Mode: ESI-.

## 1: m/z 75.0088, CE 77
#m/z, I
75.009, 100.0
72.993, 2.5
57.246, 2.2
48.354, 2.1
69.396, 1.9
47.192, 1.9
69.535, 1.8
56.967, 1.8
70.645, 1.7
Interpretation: The ion is C2H3O3-. A better scan would help confirm this. Retention time: 4.5 min.

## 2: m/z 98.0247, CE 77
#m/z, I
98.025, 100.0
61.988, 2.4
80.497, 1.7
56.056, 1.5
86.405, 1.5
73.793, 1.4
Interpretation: The ion is C4H4NO2-. A better scan would help confirm this. Retention time: 4.6 min.

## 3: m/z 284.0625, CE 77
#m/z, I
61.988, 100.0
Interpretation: Ion formula probably C8H14NO10-. Retention time: 4.6 min.

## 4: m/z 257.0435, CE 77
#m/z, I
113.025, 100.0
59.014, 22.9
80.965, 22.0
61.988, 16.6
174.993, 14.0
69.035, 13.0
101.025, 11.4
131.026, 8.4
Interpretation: Low-mass fragments fit 113.025 C5H5O3-, 101.025 C4H5O3-, 69.035 C4H5O-, 59.014 C2H3O2-. Tentative formulas, best first: C7H14O8P- (score 0.42, explains 66%). Retention time: 4.6 min.

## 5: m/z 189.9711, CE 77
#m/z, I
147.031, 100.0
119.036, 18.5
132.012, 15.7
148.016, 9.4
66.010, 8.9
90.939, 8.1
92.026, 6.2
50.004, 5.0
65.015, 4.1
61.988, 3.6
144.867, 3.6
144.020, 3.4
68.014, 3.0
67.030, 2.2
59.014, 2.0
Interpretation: Unknown. The spectrum may be mixed. Retention time: 4.6 min.

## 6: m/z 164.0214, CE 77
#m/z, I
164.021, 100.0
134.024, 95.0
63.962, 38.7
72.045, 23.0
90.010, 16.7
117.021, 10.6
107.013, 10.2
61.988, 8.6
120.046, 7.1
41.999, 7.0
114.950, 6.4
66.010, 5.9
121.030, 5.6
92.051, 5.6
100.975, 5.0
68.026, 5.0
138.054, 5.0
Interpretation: Low-mass fragments fit 72.045 C3H6NO-, 68.026 C2H2N3-. Retention time: 4.6 min.

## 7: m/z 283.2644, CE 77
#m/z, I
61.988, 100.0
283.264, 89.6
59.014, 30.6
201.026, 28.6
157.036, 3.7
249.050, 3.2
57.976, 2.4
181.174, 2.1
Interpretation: Ion formula probably C18H35O2-. Much of the strong signal is not assigned to this ion. Retention time: 4.6 min.

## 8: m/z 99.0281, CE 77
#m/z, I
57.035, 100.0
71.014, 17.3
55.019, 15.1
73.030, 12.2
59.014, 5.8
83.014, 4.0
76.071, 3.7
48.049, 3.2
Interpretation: Ion formula probably C4H4NO2-. The selected precursor is its M+1 isotope peak. The spectrum may be mixed. Retention time: 4.6 min.

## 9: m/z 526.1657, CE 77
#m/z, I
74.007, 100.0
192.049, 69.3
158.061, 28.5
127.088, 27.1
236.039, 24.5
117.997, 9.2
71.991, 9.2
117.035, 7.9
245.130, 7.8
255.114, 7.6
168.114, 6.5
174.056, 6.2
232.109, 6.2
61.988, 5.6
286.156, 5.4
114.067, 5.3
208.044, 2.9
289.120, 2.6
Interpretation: Likely formula C26H29N3O7S ([M-H]-, ion C26H28N3O7S-). Retention time: 4.7 min.
Peak assignments: 71.991 C2H2NS-; 74.007 C2H4NS-; 114.067 C4H8N3O-; 117.035 C8H5O-; 117.997 C3H4NO2S-; 127.088 C6H11N2O-; 158.061 C10H8NO-; 168.114 C8H14N3O-; 174.056 C10H8NO2-; 192.049 C10H10NOS-; 232.109 C12H14N3O2-; 236.039 C11H10NO3S-; 245.130 C14H17N2O2-; 255.114 C15H15N2O2-; 286.156 C16H20N3O2-

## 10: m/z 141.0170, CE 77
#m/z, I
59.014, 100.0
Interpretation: Likely formula C4H8O4 ([M+Na-2H]-, ion C4H6NaO4-). This ion alone may not settle the call. Retention time: 4.8 min.
Peak assignments: 59.014 C2H3O2- (loss of C2H3NaO2)

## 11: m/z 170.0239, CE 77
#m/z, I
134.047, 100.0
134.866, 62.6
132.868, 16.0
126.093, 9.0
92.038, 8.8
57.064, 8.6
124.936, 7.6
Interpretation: Neutral losses: HCl to 134.047. Low-mass fragments fit 134.047 C5H4N5-. Retention time: 4.8 min.

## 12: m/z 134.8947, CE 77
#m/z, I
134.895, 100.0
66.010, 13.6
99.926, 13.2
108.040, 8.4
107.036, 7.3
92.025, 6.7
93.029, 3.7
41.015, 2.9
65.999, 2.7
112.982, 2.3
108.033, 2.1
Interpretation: Unknown. The spectrum may be mixed. Retention time: 4.8 min.

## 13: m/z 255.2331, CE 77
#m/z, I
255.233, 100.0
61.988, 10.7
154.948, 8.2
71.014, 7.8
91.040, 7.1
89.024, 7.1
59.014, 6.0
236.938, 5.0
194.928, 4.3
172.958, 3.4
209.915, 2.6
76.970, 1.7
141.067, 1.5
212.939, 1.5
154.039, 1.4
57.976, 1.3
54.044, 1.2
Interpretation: Ion formula probably C16H31O2-. Retention time: 4.8 min.

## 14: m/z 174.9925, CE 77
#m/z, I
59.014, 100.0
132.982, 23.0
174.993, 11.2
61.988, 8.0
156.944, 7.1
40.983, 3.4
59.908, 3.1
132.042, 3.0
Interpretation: Neutral losses: C2H2O to 132.982. Low-mass fragments fit 59.014 C2H3O2-. Retention time: 4.8 min.

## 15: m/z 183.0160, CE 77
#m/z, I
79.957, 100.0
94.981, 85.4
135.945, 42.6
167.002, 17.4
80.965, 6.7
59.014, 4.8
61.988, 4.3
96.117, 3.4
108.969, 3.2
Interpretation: Likely inorganic or metal-containing ion. The spectrum may be mixed. Retention time: 4.8 min.

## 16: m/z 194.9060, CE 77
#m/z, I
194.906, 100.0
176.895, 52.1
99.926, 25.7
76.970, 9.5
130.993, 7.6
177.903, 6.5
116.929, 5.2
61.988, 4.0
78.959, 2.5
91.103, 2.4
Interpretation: Likely inorganic or metal-containing ion. Retention time: 4.8 min.

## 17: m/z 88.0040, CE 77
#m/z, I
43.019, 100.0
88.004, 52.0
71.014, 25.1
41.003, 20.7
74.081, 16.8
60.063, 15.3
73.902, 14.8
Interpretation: The ion is C2H2NO3-. A better scan would help confirm this. Retention time: 4.8 min.

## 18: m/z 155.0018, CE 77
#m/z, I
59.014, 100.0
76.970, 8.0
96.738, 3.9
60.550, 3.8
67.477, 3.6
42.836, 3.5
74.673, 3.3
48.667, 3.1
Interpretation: Ion formula probably C3H7O5S-. A better scan would help confirm this. Retention time: 4.9 min.
Peak assignments: 59.014 C2H3O2- (loss of CH4O3S); 76.970 CHO2S- (loss of C2H6O3)

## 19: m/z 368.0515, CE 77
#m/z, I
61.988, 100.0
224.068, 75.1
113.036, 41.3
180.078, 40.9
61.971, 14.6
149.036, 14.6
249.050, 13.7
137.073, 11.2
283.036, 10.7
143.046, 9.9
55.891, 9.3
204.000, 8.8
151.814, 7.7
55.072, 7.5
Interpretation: Tentative formulas, best first: C15H12F2N3O4S- (score 0.79, explains 76%). If C15H12F2N3O4S-: main product ions: 249.050 C12H10FN2OS-, 224.068 C9H10N3O4-, 180.078 C8H10N3O2-, 149.036 C7H5N2O2-, 113.036 C4H5N2O2-. Retention time: 4.9 min.

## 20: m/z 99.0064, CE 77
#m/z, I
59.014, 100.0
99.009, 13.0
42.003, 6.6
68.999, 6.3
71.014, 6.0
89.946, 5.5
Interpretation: Low-mass fragments fit 59.014 C2H3O2-. Retention time: 4.9 min.

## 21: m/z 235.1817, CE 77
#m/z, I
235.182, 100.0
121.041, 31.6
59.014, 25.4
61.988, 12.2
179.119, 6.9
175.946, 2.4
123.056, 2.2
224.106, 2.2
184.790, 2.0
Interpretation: Neutral losses: C4H8 to 179.119. Low-mass fragments fit 123.056 C6H7N2O-. Retention time: 4.9 min.

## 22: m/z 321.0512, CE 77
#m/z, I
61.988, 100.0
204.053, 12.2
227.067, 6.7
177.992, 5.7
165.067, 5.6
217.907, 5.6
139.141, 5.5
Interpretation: Low-mass fragments fit 165.067 C8H9N2O2-. Retention time: 4.9 min.

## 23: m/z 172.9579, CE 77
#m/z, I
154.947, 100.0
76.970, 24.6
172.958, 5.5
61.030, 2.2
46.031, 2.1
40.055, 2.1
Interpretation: Likely inorganic or metal-containing ion. Retention time: 4.9 min.

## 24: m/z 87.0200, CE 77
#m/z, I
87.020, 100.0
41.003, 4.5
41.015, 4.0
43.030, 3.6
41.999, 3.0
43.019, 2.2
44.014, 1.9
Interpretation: The ion is C2H3N2O2-. Retention time: 4.9 min.
Peak assignments: 41.999 CNO- (loss of CH3NO); 44.014 CH2NO- (loss of HNCO); 87.020 C2H3N2O2- precursor

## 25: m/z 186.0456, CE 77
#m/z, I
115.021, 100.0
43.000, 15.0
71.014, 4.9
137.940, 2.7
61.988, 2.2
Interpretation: No annotation. Retention time: 5.0 min.

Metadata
Species: Mus musculus
Instrument: Thermo orbitrap exploris 240
Run details: treatment: 13C-labelled BCAA (Leu, Ile, Val) tracer; material: differentiated brown adipocytes; time: 2 h; genotype: control (empty vector); chromatography: HILIC; ACQUITY UPLC BEH Amide (100 × 2.1mm, 1.7um); Cell
Data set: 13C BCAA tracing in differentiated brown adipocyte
